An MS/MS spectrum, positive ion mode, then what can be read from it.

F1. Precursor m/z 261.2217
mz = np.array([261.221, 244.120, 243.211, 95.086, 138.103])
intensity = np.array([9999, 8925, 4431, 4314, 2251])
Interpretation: Composition C18H29O+; not identified further.
